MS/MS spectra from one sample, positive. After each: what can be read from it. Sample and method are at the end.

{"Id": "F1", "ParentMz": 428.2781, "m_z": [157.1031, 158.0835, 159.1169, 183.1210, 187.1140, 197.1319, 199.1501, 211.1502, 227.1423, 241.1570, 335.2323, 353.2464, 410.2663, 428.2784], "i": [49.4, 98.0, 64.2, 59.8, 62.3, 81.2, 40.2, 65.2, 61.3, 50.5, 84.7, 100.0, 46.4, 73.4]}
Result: The ion is C26H38NO4+. A better scan would help confirm this. Observed at 263 s.

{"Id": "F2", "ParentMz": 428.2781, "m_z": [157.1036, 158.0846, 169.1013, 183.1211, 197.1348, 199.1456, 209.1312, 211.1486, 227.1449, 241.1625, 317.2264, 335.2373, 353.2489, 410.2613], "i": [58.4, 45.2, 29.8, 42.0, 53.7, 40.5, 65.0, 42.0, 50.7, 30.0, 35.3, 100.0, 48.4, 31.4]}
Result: Ion C26H38NO4+, likely [M+H-2H2O]+ of C26H41NO6; structure open. Observed at 270 s.

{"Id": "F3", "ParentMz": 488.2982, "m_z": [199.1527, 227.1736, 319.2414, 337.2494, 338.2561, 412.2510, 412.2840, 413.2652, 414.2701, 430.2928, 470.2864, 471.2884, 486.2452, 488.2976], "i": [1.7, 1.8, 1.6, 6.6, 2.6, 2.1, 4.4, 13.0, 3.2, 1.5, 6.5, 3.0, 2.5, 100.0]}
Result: [M+Na]+ of C26H43NO6; a weak lead is glycocholic acid, CC(CCC(=O)NCC(=O)O)C1CCC2C3C(O)CC4CC(O)CCC4(C)C3CC(O)C12C or something close to it. Likely class: Steroids and steroid derivatives. (p = 0.59). Observed at 285 s.
Assigned peaks: 337.2494 = C22H34NaO+ loss of C4H9NO5 | 338.2561 = C16H36NO6+ loss of C10H7Na | 413.2652 = C24H38NaO4+ loss of C2H5NO2 | 470.2864 = C26H41NNaO5+ loss of H2O | 488.2976 = C26H43NNaO6+ precursor

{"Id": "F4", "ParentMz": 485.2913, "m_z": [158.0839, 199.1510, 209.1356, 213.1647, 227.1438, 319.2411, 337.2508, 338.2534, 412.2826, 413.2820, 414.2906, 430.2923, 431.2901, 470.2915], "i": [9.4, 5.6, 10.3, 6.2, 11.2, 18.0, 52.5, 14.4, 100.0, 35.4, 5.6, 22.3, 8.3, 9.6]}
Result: Tentative composition C26H45O6S+. Likely class: Steroids and steroid derivatives. A better scan would help confirm this. (p = 0.82). Observed at 289 s.
Assigned peaks: 199.1510 = C12H23S+ | 209.1356 = C13H21S+ | 213.1647 = C16H21+ | 227.1438 = C16H19O+ | 319.2411 = C24H31+ loss of C2H14O6S | 337.2508 = C24H33O+ loss of C2H12O5S
Ranked candidates: CCC(CCC(C)C1CCC2C3C(O)CC4CC(O)CCC4(C)C3CC(O)C12C)OS(=O)(=O)O as [M+H-H2O]+ (in silico) 0.05 | CCC1C(O)C2C3CCC(C(C)CCCOS(=O)(=O)O)C3(C)CC(O)C2C2(C)CCC(O)CC12 as [M+H-H2O]+ 0.03 | CC(C)C(CCC(C)C1CCC2C1CCC1C2C(O)CC2CC(=O)CCC21C)OS(=O)(=O)O as [M+H]+ 0.03 | other 0.89

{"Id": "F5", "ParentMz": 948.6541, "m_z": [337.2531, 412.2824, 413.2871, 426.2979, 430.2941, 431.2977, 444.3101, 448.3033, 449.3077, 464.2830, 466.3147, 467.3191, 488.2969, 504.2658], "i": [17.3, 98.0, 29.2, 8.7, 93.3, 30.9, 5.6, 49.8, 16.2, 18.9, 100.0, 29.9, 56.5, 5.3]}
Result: [2M+NH4]+ of C26H43NO6; best candidate, uncertain: glycocholic acid, CC(CCC(=O)NCC(=O)O)C1CCC2C3C(O)CC4CC(O)CCC4(C)C3CC(O)C12C. Another ion of the same compound would help confirm this. (p = 0.59). Observed at 291 s.
Assigned peaks: 337.2531 = C24H33O+

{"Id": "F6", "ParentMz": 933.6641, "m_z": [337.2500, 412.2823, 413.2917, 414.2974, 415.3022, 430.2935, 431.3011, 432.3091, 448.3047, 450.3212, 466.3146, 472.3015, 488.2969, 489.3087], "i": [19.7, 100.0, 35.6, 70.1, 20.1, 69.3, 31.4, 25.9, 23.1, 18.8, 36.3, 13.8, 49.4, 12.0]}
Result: Tentative composition C54H93O12+. Likely class: Steroids and steroid derivatives. Another ion of the same compound would help confirm this. (p = 0.87). Observed at 311 s.
Assigned peaks: 337.2500 = C24H33O+ | 413.2917 = C23H41O6+ | 431.3011 = C23H43O7+ | 489.3087 = C25H45O9+

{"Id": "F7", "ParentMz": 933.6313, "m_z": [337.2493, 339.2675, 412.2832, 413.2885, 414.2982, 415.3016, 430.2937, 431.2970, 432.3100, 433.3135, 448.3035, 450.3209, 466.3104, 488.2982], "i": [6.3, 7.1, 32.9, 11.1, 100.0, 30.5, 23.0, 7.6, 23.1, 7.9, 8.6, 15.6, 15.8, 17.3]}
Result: Tentative composition C52H87N2O12+. What was isolated is the M+2 isotope of that ion. (p = 0.69). Observed at 319 s.

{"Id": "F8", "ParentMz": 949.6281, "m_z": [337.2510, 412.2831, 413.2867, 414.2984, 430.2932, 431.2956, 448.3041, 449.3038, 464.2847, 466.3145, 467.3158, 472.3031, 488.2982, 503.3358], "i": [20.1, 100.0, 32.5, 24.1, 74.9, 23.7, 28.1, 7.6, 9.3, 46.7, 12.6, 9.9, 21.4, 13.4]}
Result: Tentative composition C52H89N2O13+. Another ion of the same compound would help confirm this. (p = 0.52). Observed at 321 s.
Assigned peaks: 412.2831 = C26H38NO3+ | 414.2984 = C26H40NO3+ | 430.2932 = C26H40NO4+ | 448.3041 = C26H42NO5+ | 464.2847 = C22H42NO9+

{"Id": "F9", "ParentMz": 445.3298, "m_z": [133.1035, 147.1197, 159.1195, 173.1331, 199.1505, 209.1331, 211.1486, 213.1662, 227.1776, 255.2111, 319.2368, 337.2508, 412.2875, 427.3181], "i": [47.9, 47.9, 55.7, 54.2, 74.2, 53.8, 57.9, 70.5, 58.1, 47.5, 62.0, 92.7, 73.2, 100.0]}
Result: The ion is C28H45O4+. Some main peaks are unassigned, so the spectrum may be mixed. Observed at 322 s.

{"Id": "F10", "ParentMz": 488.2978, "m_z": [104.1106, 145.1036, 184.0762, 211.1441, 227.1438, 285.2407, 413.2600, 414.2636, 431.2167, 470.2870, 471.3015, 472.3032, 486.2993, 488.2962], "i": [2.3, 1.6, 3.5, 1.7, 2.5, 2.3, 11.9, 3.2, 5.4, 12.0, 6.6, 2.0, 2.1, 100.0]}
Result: [M+Na]+ of C26H43NO6; a weak lead is glycocholic acid, CC(CCC(=O)NCC(=O)O)C1CCC2C3C(O)CC4CC(O)CCC4(C)C3CC(O)C12C or something close to it. Observed at 326 s.

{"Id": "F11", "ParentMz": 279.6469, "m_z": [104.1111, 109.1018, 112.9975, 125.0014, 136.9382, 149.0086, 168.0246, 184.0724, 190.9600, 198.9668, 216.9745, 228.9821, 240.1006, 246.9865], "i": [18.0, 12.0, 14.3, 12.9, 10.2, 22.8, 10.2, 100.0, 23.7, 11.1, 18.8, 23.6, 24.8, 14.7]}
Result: Formula: undetermined. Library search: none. Observed at 343 s.

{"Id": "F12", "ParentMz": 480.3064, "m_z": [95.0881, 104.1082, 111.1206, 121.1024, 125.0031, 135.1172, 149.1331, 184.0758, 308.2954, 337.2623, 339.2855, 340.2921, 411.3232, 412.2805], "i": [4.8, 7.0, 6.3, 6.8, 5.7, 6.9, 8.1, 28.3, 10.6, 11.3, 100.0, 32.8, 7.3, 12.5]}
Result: The ion is C23H47NO7P+. Observed at 357 s.

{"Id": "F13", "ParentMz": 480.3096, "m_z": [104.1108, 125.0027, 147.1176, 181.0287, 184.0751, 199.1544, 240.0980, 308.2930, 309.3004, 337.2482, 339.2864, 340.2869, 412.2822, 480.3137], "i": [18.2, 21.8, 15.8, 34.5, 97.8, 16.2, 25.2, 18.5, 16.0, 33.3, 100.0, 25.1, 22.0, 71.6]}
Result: Tentative composition C23H47NO7P+. Likely class: Glycerophospholipids. (p = 0.60). Observed at 366 s.
Assigned peaks: 147.1176 = C11H15+ | 184.0751 = C12H10NO+ | 240.0980 = C8H19NO5P+ | 308.2930 = C20H38NO+ loss of C3H9O6P | 337.2482 = C17H38O4P+ loss of C6H9NO3 | 339.2864 = C21H39O3+ loss of C2H8NO4P | 412.2822 = C19H43NO6P+ loss of C4H4O | 480.3137 = C23H47NO7P+ precursor

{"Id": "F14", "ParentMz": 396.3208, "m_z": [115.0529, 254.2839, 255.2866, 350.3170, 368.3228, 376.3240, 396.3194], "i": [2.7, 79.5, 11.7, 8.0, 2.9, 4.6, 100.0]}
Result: Losses from the precursor: CH2O2 to 350.3170. Ranked ion formulas (unconfirmed): C22H42N3O3+, score 0.61. If right, neutral C22H41N3O3, [M+H]+. Under C22H42N3O3+: peaks explained: 350.3170 C21H40N3O+, 254.2839 C17H36N+. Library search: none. Observed at 371 s.

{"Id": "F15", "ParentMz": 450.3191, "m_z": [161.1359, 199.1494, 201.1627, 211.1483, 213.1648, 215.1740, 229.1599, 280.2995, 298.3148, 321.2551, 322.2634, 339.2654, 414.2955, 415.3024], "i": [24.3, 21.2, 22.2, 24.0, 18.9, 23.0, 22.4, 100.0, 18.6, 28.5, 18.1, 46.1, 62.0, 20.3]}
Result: [M+H]+ of C26H43NO5; probably glycodeoxycholic acid, CC(CCC(=O)NCC(=O)O)C1CCC2C3CCC4CC(O)CCC4(C)C3CC(O)C12C or a near isomer. Observed at 374 s.

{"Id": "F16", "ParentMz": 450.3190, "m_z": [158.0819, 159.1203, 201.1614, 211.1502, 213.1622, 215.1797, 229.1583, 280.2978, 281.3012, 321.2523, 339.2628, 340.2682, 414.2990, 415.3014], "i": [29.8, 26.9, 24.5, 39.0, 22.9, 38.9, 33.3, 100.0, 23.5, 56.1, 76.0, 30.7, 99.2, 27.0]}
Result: [M+H]+ of C26H43NO5; probably glycodeoxycholic acid, CC(CCC(=O)NCC(=O)O)C1CCC2C3CCC4CC(O)CCC4(C)C3CC(O)C12C or a near isomer. Observed at 377 s.

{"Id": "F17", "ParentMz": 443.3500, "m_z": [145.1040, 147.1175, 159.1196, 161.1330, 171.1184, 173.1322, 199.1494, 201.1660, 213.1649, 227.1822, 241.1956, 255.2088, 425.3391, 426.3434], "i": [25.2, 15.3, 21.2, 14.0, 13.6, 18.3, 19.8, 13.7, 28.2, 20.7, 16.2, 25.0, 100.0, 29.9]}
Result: Ion C29H47O3+, likely [M+H-2H2O]+ of C29H50O5; structure open. Likely class: Steroids and steroid derivatives. (p = 0.87). Observed at 378 s.
Assigned peaks: 147.1175 = C11H15+ | 161.1330 = C12H17+ | 173.1322 = C13H17+ | 199.1494 = C15H19+ | 213.1649 = C16H21+ | 241.1956 = C18H25+ | 255.2088 = C19H27+ loss of C10H20O3 | 425.3391 = C29H45O2+ loss of H2O

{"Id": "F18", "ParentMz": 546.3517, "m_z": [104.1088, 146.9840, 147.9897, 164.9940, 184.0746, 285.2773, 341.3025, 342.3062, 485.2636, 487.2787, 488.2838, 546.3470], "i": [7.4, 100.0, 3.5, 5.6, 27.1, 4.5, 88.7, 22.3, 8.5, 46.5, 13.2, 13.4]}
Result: Likely the lipid LPC 18:0 (C26H54NO7P, [M+Na]+). (p = 0.77). Observed at 379 s.
Assigned peaks: 146.9840 = C4H4O4P+ | 285.2773 = C18H37O2+ | 341.3025 = C21H41O3+ | 487.2787 = C23H45NaO7P+ loss of C3H9N | 546.3470 = C26H54NNaO7P+ precursor

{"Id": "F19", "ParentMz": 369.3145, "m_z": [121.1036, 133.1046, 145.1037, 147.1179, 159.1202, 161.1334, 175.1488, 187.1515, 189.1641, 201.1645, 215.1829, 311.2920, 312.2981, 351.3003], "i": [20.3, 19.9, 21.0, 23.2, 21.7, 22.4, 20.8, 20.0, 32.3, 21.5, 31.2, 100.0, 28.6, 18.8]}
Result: Tentative composition C26H41O+. Some main peaks are unassigned, so the spectrum may be mixed. Observed at 396 s.

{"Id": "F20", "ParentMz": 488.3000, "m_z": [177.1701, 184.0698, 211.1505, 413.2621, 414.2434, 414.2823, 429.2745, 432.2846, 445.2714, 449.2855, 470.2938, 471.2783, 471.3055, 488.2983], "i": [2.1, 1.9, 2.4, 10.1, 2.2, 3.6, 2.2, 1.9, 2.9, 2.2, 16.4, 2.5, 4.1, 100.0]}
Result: Tentative composition C26H43NNaO6+. A better scan would help confirm this. Observed at 398 s.

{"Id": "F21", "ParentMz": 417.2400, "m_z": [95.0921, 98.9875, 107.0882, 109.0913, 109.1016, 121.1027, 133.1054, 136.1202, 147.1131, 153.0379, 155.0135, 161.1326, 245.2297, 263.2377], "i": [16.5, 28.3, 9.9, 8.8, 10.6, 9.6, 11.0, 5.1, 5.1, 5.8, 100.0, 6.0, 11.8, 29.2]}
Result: Fragments with one fitting formula: 161.1326 C12H17+, 109.1016 C8H13+. Formula: undetermined. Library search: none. Observed at 409 s.

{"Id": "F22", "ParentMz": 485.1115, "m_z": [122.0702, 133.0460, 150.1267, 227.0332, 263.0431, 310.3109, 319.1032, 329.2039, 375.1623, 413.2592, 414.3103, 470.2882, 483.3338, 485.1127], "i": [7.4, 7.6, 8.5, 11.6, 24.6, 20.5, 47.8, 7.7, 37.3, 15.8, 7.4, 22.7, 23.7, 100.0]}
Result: Tentative composition C23H21F3N2NaO3S+. Another ion of the same compound would help confirm this. Observed at 427 s.

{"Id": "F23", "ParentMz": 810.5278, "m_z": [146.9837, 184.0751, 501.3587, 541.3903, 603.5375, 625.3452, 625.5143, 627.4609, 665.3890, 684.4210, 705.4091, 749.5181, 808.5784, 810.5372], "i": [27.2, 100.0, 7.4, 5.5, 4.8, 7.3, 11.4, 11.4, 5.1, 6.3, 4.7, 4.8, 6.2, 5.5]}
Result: Ion C44H77NO10P+, likely [M+H]+ of C44H76NO10P; structure open. Likely class: Glycerophospholipids. (p = 0.85). Observed at 470 s.
Assigned peaks: 146.9837 = C4H4O4P+ | 184.0751 = C12H10NO+ | 603.5375 = C39H71O4+ | 625.3452 = C33H54O9P+ loss of C11H23NO | 684.4210 = C36H63NO9P+ loss of C8H14O | 810.5372 = C44H77NO10P+ precursor

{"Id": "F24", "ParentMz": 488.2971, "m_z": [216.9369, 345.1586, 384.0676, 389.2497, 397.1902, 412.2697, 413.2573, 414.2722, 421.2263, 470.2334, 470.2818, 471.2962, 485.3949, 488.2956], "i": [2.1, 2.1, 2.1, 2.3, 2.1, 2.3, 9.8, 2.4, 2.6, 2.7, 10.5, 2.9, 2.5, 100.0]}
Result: Tentative composition C26H43NNaO6+. A better scan would help confirm this. Observed at 472 s.

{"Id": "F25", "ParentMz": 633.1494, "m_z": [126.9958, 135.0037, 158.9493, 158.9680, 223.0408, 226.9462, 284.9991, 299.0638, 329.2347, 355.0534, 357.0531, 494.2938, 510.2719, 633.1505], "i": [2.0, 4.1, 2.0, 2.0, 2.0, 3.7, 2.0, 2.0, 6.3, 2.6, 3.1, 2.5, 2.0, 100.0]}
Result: Reads as siloxane background ion. A better scan would help confirm this. (p = 0.93). Observed at 491 s.

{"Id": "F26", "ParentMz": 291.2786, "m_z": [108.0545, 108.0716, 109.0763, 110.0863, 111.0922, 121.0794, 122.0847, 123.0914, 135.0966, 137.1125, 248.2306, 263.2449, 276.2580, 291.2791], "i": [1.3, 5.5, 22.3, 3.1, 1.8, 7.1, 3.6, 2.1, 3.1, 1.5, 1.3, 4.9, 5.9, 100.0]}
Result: Tentative composition C19H35N2+. A better scan would help confirm this. (p = 0.71). Observed at 494 s.
Assigned peaks: 109.0763 = C6H9N2+ loss of C13H26 | 111.0922 = C6H11N2+ loss of C13H24 | 123.0914 = C7H11N2+ loss of C12H24 | 291.2791 = C19H35N2+ precursor

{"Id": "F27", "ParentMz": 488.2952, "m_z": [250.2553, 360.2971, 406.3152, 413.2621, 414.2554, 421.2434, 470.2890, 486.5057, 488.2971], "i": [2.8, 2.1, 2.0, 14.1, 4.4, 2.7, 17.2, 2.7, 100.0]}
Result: The ion is C26H43NNaO6+. A better scan would help confirm this. Observed at 501 s.

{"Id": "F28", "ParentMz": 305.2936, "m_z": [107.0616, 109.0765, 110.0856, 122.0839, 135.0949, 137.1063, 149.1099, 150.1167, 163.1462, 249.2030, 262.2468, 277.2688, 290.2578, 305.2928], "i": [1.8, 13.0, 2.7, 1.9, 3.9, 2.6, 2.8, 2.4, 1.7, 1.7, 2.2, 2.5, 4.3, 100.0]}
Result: Tentative composition C20H37N2+. A better scan would help confirm this. Observed at 506 s.

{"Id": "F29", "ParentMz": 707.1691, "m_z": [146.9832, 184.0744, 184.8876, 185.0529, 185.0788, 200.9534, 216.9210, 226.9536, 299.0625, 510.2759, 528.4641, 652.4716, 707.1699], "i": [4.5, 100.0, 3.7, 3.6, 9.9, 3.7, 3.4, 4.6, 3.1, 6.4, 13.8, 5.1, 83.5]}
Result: Reads as siloxane background ion. A better scan would help confirm this. (p = 0.93). Observed at 517 s.

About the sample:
Source given for the study: animalia
Instrument: maXis
Preparation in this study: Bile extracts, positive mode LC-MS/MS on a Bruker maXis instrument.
This injection: method: positive mode LC-MS/MS, maXis; material: bile
Data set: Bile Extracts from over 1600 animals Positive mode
